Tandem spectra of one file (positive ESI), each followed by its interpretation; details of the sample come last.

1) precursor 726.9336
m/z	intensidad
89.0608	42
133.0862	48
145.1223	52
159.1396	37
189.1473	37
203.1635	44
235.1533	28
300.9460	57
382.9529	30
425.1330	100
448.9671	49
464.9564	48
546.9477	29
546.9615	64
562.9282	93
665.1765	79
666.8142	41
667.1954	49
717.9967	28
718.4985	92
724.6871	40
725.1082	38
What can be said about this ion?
Reads as salt cluster ion (C14H24O18PNa6K2+). A better scan would help confirm this. (p = 0.90). tR 0.5 min.

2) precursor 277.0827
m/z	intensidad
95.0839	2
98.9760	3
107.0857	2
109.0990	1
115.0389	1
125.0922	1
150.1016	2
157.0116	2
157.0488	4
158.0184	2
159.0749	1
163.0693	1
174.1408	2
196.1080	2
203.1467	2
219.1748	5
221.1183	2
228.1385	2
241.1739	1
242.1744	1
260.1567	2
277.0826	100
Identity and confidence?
Small ions: 150.1016 C8H12N3+, 115.0389 C5H7O3+, 107.0857 C8H11+. tR 0.5 min.

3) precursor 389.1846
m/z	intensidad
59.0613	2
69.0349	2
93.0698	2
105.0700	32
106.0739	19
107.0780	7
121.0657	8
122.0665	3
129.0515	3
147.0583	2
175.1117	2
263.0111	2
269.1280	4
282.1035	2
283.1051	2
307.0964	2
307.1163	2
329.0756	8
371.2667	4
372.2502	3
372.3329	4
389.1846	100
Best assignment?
Small ions: 105.0700 C8H9+, 93.0698 C7H9+. tR 0.5 min.

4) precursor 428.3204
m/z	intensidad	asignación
59.0514	3
89.0594	4	C4H9O2+
101.0972	2
103.0762	1
115.1109	1
133.0862	3	C6H13O3+
145.1220	6	C8H17O2+
159.1381	4	C9H19O2+
161.1192	3
175.1350	1
177.1144	2
189.1480	4	C10H21O3+
191.1252	2
203.1630	3	C11H23O3+
219.1586	2	C11H23O4+
353.2457	1
375.2837	1
393.2892	3
411.1608	1
411.2951	50	C20H43O8+
419.7943	3
428.3183	100	precursor
Which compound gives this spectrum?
Tentatively CCCCOCCOCCOCCOCCOCCOCCOCCOCC (C20H42O8, [M+NH4]+). (p = 0.51). tR 0.5 min.
Possible structures for C20H42O8 [M+NH4]+ (probability): CCCCOCCOCCOCCOCCOCCOCCOCCOCC (51%); something else (49%)

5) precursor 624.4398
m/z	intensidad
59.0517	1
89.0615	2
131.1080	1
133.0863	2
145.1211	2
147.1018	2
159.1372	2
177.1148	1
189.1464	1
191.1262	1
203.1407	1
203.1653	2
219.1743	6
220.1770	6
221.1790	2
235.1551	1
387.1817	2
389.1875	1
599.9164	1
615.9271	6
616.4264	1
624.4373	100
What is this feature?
Small ions: 147.1018 C7H15O3+, 133.0863 C6H13O3+. Possible markers: 133.0863 (polyethylene glycol unit). tR 0.5 min.

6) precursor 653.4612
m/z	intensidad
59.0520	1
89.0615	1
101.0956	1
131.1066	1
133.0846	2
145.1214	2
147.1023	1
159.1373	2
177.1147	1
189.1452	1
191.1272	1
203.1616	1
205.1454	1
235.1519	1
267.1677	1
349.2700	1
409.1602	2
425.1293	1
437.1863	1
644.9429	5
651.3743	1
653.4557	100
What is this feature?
Small ions: 147.1023 C7H15O3+, 131.1066 C7H15O2+. tR 0.5 min.

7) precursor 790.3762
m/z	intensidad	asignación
105.0691	5	C8H9+
121.0636	3
147.0650	1
267.1213	8	C14H19O5+
281.1033	2
369.1697	2
387.1792	100	C22H27O6+
404.2055	71	C22H30NO6+
790.3717	39	precursor
What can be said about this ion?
Best ion formula, uncertain: C44H56NO12+. This ion alone may not settle the call. (p = 0.71). tR 0.5 min.

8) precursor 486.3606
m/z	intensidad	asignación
59.0523	2
71.0626	1
89.0593	4	C4H9O2+
100.1122	4
101.0966	1	C6H13O+
131.1068	2	C7H15O2+
133.0852	3	C6H13O3+
145.1226	4	C8H17O2+
159.1372	3	C9H19O2+
177.1095	1
189.1493	2	C10H21O3+
191.1278	2	C9H19O4+
203.1654	2
219.1596	1	C11H23O4+
249.1660	1
291.2181	2
415.3164	2
441.2030	1
451.3379	2
469.3369	27	C23H49O9+
477.8384	3
486.3612	100	precursor
Which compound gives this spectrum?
Best ion formula, uncertain: C23H52NO9+. This spectrum alone may not be enough to confirm it. (p = 0.52). tR 0.6 min.

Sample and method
Source: Homo sapiens
This injection: method: positive mode QTOF; treatment: subcutaneous leptin; material: serum; time: 12 months; clinical group: fatty liver disease (NAFLD)
Study: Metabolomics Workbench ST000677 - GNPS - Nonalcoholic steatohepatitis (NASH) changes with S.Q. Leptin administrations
Tags: Metabolomics Workbench, ST000677, MS analysis
Repository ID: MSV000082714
